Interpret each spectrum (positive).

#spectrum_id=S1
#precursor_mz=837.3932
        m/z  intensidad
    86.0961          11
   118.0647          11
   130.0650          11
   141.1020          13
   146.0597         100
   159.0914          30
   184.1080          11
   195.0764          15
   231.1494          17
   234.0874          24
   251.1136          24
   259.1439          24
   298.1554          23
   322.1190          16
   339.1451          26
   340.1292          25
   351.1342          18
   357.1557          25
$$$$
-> Fragments with one fitting formula: 159.0914 C10H11N2+, 141.1020 C7H13N2O+, 130.0650 C9H8N+, 118.0647 C8H8N+, 86.0961 C5H12N+. Often a marker: 159.0914 (tryptophan immonium); isomers are possible.

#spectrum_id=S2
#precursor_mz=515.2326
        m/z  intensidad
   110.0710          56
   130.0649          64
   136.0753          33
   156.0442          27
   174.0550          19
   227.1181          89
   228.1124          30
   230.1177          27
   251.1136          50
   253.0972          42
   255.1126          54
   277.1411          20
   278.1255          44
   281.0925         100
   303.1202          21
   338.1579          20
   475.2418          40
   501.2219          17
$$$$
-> Fragments with one fitting formula: 136.0753 C8H10NO+, 130.0649 C9H8N+, 110.0710 C5H8N3+. Often a marker: 136.0753 (tyrosine immonium), 130.0649 (indole methylene), 110.0710 (histidine immonium); isomers are possible.

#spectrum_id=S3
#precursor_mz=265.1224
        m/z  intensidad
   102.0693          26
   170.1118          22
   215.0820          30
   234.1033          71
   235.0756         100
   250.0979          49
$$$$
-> Best ion formula, uncertain: C18H17O2+. (p = 0.71).
Chance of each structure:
  3-(3,4-dimethoxyphenyl)-1-(4-methylphenyl)prop-2-en-1-one, COc1ccc(C=CC(=O)c2ccc(C)cc2)cc1OC as [M+H-H2O]+: 0.22
  2-(2,3-dimethoxyphenyl)naphthalene, COc1cccc(-c2ccc3ccccc3c2)c1OC as [M+H]+: 0.08
  other: 0.70
Peaks:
  250.0979 C17H14O2+•
  235.0756 C16H11O2+ (loss of C2H6)
  234.1033 C17H14O+•

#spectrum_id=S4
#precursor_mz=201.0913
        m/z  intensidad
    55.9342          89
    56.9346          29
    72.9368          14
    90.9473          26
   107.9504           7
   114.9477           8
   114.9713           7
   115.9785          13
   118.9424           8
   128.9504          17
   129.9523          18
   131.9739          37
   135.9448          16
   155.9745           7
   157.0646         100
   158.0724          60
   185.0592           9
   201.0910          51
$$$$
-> Composition C13H13O2+; not identified further. Possibly formed in the source. Much of the strong signal is not assigned to this ion.

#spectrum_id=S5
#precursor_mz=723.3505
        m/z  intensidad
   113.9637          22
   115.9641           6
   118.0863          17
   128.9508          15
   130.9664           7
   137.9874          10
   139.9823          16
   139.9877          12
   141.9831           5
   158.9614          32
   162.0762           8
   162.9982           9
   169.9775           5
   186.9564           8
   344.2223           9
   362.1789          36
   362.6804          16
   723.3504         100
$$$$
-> The ion at 362.1789 would be the monomer if this is a proton-bound dimer. Fragments with one fitting formula: 162.0762 C6H12NO4+, 118.0863 C5H12NO2+.

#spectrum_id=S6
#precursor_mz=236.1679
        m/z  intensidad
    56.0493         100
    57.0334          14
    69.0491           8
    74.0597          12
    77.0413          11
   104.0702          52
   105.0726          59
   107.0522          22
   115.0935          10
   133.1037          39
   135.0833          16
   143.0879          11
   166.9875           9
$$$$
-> Tentative formulas, best first: C11H26NO2S+, score 0.73. The first would be C11H25NO2S as [M+H]+. Assuming C11H26NO2S+: assigned ions: 143.0879 C8H15S+, 135.0833 C6H15OS+, 133.1037 C7H17S+, 107.0522 C4H11OS+, 105.0726 C5H13S+, 104.0702 C4H10NO2+, 77.0413 C3H9S+, 74.0597 C3H8NO+, 57.0334 C3H5O+, 56.0493 C3H6N+.

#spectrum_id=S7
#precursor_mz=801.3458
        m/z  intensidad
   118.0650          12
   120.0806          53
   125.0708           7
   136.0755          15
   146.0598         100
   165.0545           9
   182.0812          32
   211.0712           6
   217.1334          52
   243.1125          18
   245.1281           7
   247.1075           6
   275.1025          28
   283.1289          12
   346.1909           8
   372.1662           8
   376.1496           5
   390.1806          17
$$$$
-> Fragments with one fitting formula: 136.0755 C8H10NO+, 125.0708 C6H9N2O+, 120.0806 C8H10N+, 118.0650 C8H8N+. Often a marker: 120.0806 (phenylalanine immonium); isomers are possible.

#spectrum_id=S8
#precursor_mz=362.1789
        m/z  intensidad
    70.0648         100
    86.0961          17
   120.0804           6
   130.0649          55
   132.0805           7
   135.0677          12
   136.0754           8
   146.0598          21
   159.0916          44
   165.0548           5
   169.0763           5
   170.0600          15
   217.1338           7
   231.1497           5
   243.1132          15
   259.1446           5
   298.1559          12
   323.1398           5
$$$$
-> Fragments with one fitting formula: 159.0916 C10H11N2+, 136.0754 C8H10NO+, 132.0805 C9H10N+, 130.0649 C9H8N+, 120.0804 C8H10N+, 86.0961 C5H12N+, 70.0648 C4H8N+. Often a marker: 159.0916 (tryptophan immonium), 130.0649 (indole methylene), 86.0961 (leucine or isoleucine immonium); isomers are possible.
